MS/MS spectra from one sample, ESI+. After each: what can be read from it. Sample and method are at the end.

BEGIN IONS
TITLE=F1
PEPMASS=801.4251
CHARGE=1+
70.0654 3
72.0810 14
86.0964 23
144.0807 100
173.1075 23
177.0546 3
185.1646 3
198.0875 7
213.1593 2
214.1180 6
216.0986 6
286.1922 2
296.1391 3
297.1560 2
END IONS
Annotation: Small ions: 173.1075 C11H13N2+, 144.0807 C10H10N+, 86.0964 C5H12N+, 72.0810 C4H10N+. Formula: undetermined. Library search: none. Retention 168 s.

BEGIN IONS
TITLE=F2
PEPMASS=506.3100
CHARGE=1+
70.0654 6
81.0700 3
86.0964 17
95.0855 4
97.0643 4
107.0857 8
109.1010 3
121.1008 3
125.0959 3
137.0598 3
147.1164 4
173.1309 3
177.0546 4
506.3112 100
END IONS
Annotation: Ion formula probably C28H44NO7+. Retention 170 s.
Fragment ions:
506.3112 precursor
177.0546 C10H9O3+
147.1164 C11H15+
137.0598 C8H9O2+
125.0959 C8H13O+
121.1008 C9H13+
109.1010 C8H13+
107.0857 C8H11+
97.0643 C6H9O+
95.0855 C7H11+
86.0964 C5H12N+
81.0700 C6H9+
70.0654 C4H8N+

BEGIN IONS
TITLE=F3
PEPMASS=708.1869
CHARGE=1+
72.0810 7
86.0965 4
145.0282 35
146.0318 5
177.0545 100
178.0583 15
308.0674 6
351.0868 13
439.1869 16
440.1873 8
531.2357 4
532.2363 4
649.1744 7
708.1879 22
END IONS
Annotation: Small ions: 72.0810 C4H10N+. Candidate ion formulas, none certain: C30H34N3O17+ 0.11. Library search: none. Retention 169 s.

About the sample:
Source given for the study: environmental samples
Acquired on: Q Exactive
Preparation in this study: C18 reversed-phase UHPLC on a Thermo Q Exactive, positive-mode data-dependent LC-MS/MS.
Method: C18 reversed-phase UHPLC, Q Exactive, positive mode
Data set: EMP 500 Metabolomics
